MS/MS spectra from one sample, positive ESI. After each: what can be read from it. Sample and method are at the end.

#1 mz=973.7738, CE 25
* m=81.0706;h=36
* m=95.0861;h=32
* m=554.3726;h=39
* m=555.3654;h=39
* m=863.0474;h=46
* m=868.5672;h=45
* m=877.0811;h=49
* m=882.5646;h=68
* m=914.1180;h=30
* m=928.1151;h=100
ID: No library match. No confident formula. Fragments with one fitting formula: 95.0861 C7H11+, 81.0706 C6H9+.

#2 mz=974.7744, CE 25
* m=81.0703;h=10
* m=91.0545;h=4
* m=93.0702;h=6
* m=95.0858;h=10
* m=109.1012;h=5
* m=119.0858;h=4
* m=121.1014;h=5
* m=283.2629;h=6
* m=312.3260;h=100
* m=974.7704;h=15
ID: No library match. No confident formula. Fragments with one fitting formula: 95.0858 C7H11+, 93.0702 C7H9+, 81.0703 C6H9+.

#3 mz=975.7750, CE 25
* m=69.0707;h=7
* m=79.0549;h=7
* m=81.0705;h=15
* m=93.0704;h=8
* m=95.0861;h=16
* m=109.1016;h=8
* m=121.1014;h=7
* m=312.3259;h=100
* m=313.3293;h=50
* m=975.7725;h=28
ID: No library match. No confident formula. Fragments with one fitting formula: 109.1016 C8H13+, 95.0861 C7H11+, 93.0704 C7H9+, 81.0705 C6H9+, 79.0549 C6H7+, 69.0707 C5H9+.

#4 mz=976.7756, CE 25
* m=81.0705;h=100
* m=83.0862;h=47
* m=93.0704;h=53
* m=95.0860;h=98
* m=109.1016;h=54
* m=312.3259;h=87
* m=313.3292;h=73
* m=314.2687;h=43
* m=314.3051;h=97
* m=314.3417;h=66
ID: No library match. No confident formula. Fragments with one fitting formula: 109.1016 C8H13+, 95.0860 C7H11+, 93.0704 C7H9+, 83.0862 C6H11+, 81.0705 C6H9+.

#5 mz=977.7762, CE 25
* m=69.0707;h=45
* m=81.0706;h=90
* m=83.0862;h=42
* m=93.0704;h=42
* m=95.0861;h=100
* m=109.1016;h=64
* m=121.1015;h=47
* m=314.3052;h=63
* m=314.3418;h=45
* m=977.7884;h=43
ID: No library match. No confident formula. Fragments with one fitting formula: 109.1016 C8H13+, 95.0861 C7H11+, 93.0704 C7H9+, 83.0862 C6H11+, 81.0706 C6H9+, 69.0707 C5H9+.

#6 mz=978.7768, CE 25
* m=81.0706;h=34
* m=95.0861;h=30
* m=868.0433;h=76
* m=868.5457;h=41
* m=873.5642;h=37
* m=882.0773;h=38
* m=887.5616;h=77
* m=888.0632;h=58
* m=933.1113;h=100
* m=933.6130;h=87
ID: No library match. No confident formula. Fragments with one fitting formula: 95.0861 C7H11+, 81.0706 C6H9+.

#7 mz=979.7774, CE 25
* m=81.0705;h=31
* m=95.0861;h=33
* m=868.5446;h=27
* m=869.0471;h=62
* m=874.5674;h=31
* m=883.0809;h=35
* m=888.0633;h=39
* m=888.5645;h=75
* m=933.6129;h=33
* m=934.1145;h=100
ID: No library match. No confident formula. Fragments with one fitting formula: 95.0861 C7H11+, 81.0705 C6H9+.

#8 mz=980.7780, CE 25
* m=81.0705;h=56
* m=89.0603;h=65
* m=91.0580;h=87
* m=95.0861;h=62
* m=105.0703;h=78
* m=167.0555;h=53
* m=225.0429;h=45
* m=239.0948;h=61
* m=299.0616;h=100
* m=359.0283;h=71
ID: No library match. No confident formula. Fragments with one fitting formula: 105.0703 C8H9+, 95.0861 C7H11+, 89.0603 C4H9O2+, 81.0705 C6H9+. Often a marker: 89.0603 (polyethylene glycol unit); isomers are possible.

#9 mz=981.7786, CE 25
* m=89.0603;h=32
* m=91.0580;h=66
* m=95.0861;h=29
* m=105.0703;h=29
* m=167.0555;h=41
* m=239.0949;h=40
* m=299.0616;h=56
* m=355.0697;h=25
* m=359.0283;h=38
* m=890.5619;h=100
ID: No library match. No confident formula. Fragments with one fitting formula: 105.0703 C8H9+, 95.0861 C7H11+, 89.0603 C4H9O2+. Often a marker: 89.0603 (polyethylene glycol unit); isomers are possible.

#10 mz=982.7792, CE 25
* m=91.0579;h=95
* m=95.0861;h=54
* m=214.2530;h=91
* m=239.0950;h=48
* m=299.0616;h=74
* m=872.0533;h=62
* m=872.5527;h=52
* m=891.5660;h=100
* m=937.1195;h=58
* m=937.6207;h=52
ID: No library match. No confident formula. Fragments with one fitting formula: 95.0861 C7H11+.

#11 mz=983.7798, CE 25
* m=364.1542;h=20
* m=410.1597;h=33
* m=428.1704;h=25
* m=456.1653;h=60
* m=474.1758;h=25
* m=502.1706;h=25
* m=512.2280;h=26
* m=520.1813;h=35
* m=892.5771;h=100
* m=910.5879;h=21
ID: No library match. No confident formula.

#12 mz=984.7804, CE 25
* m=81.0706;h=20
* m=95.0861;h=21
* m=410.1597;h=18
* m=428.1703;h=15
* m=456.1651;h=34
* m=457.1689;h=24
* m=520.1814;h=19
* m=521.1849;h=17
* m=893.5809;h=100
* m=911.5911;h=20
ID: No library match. No confident formula. Fragments with one fitting formula: 95.0861 C7H11+, 81.0706 C6H9+.

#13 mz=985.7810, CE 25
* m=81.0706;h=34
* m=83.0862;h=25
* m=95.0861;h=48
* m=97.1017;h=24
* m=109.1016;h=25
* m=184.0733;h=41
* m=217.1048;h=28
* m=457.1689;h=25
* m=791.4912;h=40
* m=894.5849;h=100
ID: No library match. No confident formula. Fragments with one fitting formula: 109.1016 C8H13+, 97.1017 C7H13+, 95.0861 C7H11+, 83.0862 C6H11+, 81.0706 C6H9+.

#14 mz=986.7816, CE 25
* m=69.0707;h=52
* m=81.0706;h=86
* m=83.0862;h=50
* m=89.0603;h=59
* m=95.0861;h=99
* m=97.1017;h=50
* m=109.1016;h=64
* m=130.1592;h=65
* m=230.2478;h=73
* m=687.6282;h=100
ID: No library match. No confident formula. Fragments with one fitting formula: 109.1016 C8H13+, 97.1017 C7H13+, 95.0861 C7H11+, 89.0603 C4H9O2+, 83.0862 C6H11+, 81.0706 C6H9+, 69.0707 C5H9+. Often a marker: 89.0603 (polyethylene glycol unit); isomers are possible.

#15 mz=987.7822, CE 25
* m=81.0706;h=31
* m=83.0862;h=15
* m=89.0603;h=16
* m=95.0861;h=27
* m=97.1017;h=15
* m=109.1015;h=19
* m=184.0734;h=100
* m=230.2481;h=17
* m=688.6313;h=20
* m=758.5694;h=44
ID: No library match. No confident formula. Fragments with one fitting formula: 109.1015 C8H13+, 97.1017 C7H13+, 95.0861 C7H11+, 89.0603 C4H9O2+, 83.0862 C6H11+, 81.0706 C6H9+. Often a marker: 89.0603 (polyethylene glycol unit); isomers are possible.

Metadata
Organism: Mus musculus
Instrument: Thermo Q Exactive Plus Orbitrap
Dose: 100 mg/kg body weight weekly
Treatment: 50 nm polystyrene nanoplastic
Material: liver
Time: 12 weeks
Run details: chromatography: None (Direct infusion); condition: 50 nm
Project: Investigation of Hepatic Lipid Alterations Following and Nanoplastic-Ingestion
